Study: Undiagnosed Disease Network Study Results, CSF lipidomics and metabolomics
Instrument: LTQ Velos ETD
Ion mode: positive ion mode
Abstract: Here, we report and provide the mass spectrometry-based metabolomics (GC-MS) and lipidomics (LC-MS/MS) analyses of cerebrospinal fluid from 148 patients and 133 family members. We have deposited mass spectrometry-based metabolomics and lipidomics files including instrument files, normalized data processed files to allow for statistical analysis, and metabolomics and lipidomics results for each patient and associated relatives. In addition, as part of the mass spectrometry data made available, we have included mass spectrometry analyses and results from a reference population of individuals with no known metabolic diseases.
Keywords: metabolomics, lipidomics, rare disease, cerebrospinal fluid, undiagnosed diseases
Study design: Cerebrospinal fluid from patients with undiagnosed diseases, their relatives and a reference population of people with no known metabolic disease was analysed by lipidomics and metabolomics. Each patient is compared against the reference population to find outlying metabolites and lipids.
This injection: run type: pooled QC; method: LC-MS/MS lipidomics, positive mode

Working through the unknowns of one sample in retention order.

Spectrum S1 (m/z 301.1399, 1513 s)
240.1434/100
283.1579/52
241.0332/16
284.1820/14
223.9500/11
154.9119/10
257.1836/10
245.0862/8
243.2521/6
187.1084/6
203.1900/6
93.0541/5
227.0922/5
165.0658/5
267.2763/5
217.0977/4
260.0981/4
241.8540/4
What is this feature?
Best ion formula, uncertain: C16H22NaO4+. This scan alone may not settle the call.

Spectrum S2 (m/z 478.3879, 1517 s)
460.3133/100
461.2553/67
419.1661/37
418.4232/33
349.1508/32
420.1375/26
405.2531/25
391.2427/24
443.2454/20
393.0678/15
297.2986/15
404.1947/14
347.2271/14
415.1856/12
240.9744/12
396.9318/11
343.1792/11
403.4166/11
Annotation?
Best ion formula, uncertain: C29H52NO4+. Some main peaks are unassigned, so the spectrum may be mixed.

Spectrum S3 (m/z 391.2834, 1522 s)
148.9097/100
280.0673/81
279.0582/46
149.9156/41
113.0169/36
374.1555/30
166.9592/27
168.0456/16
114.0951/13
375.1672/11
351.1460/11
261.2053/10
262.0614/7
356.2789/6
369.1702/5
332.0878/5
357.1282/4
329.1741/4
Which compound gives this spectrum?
Best ion formula, uncertain: C24H39O4+. This scan alone may not settle the call. Some main peaks are unassigned, so the spectrum may be mixed.

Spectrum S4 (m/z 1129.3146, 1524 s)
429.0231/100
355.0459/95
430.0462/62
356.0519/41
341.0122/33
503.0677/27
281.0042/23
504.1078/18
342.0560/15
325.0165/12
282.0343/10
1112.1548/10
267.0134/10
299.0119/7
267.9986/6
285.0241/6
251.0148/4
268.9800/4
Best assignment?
Likely siloxane background ion. This scan alone may not settle the call.

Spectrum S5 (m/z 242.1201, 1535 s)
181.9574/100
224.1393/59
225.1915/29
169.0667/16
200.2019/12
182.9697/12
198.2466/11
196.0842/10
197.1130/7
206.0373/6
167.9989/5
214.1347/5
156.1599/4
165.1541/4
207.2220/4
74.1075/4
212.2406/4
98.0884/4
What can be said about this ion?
Best ion formula, uncertain: C12H20NO2S+. This scan alone may not settle the call. Some main peaks are unassigned, so the spectrum may be mixed.

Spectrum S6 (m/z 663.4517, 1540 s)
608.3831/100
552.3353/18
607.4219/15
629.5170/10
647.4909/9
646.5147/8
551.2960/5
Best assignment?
Composition C42H64O4P+; not identified further. This scan alone may not settle the call. Some main peaks are unassigned, so the spectrum may be mixed.

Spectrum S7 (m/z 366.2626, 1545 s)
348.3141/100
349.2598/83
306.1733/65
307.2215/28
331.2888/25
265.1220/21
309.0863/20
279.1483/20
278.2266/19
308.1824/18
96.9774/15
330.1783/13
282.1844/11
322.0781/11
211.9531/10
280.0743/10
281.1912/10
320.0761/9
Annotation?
Best ion formula, uncertain: C21H36NO4+. Some main peaks are unassigned, so the spectrum may be mixed.

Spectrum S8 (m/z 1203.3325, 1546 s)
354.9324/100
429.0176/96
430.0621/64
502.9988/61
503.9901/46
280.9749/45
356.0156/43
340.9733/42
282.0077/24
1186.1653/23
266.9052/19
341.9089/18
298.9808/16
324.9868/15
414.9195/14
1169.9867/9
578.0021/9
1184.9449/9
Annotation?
Likely siloxane background ion. This scan alone may not settle the call.

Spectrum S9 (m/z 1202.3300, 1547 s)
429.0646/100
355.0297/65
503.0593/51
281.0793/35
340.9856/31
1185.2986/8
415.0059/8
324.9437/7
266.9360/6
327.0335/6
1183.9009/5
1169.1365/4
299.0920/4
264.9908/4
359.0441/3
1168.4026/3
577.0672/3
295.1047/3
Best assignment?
Likely siloxane background ion. This scan alone may not settle the call.

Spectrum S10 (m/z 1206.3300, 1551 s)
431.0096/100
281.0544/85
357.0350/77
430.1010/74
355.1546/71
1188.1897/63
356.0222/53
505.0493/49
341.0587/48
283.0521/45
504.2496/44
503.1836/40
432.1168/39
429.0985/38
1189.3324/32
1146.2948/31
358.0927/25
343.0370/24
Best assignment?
Likely siloxane background ion. This scan alone may not settle the call.

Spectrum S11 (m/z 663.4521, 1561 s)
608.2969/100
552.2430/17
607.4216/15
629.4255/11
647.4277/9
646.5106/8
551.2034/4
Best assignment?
Composition C42H64O4P+; not identified further. This scan alone may not settle the call. Some main peaks are unassigned, so the spectrum may be mixed.

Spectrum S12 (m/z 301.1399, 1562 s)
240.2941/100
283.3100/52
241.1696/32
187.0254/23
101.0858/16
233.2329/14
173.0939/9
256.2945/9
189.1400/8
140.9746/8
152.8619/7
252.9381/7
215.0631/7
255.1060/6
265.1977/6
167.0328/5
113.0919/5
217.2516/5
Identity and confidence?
Composition C16H22NaO4+; not identified further. This ion alone may not settle the call.

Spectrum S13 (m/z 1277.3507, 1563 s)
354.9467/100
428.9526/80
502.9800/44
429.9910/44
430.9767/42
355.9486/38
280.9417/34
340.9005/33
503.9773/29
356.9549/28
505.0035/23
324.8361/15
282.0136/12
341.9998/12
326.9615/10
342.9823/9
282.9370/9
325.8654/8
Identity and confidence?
Likely siloxane background ion. This scan alone may not settle the call.

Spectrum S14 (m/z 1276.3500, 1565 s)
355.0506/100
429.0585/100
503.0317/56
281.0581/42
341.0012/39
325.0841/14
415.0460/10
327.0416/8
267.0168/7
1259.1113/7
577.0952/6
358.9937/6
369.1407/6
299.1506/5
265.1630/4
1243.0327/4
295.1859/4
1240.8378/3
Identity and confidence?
Likely siloxane background ion. This scan alone may not settle the call.

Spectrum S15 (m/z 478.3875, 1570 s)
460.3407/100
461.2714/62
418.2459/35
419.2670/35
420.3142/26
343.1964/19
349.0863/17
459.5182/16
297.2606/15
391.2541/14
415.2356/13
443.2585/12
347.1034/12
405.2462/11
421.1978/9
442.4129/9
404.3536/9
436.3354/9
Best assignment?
Best ion formula, uncertain: C29H52NO4+. Some main peaks are unassigned, so the spectrum may be mixed.

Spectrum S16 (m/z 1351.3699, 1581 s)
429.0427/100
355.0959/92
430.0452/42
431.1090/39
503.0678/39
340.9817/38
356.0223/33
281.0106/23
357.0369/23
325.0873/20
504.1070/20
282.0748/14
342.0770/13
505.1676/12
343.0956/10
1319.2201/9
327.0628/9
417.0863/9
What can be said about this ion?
Likely siloxane background ion. This scan alone may not settle the call.

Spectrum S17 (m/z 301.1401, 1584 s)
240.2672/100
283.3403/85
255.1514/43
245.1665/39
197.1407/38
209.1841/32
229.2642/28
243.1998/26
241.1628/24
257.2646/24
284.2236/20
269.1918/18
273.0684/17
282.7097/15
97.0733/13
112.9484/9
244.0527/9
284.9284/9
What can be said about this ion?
Composition C16H22NaO4+; not identified further. This ion alone may not settle the call.

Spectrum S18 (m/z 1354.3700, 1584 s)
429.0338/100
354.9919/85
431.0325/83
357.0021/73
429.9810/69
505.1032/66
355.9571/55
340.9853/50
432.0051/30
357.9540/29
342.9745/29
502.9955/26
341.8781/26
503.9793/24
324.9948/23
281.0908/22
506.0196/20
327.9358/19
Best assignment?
Likely siloxane background ion. This scan alone may not settle the call.

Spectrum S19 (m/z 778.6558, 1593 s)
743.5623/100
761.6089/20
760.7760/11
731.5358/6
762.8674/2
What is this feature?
Best ion formula, uncertain: C47H88NO7+. This scan alone may not settle the call. Some main peaks are unassigned, so the spectrum may be mixed.

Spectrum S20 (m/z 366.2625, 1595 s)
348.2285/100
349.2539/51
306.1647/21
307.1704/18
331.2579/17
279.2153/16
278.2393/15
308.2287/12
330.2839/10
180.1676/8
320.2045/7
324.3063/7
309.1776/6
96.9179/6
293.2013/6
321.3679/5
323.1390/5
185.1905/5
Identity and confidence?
Best ion formula, uncertain: C21H36NO4+. Some main peaks are unassigned, so the spectrum may be mixed.

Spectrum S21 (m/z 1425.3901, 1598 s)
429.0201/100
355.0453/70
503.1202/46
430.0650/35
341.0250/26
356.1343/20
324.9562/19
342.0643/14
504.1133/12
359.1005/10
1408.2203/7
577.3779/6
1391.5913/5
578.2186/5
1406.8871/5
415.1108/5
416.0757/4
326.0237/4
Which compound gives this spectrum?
Likely siloxane background ion. This scan alone may not settle the call.

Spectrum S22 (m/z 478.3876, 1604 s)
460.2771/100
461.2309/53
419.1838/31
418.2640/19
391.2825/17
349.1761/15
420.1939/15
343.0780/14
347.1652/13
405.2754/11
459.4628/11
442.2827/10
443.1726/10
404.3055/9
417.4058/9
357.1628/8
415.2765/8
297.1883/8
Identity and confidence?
Best ion formula, uncertain: C29H52NO4+. Some main peaks are unassigned, so the spectrum may be mixed.

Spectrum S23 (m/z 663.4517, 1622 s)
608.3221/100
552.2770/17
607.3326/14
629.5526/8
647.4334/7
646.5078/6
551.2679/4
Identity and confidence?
Composition C42H64O4P+; not identified further. This scan alone may not settle the call. Some main peaks are unassigned, so the spectrum may be mixed.

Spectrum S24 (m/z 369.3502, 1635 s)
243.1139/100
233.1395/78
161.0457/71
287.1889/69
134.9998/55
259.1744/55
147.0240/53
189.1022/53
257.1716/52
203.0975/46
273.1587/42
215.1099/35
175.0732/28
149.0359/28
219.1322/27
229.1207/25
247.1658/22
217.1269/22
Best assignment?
Composition C27H45+; not identified further. This scan alone may not settle the call. Some main peaks are unassigned, so the spectrum may be mixed.

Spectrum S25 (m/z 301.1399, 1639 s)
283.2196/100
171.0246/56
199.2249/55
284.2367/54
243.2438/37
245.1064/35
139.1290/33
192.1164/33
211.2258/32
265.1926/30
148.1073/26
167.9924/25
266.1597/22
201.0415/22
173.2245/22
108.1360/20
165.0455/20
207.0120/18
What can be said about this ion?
Composition C16H22NaO4+; not identified further. This scan alone may not settle the call.
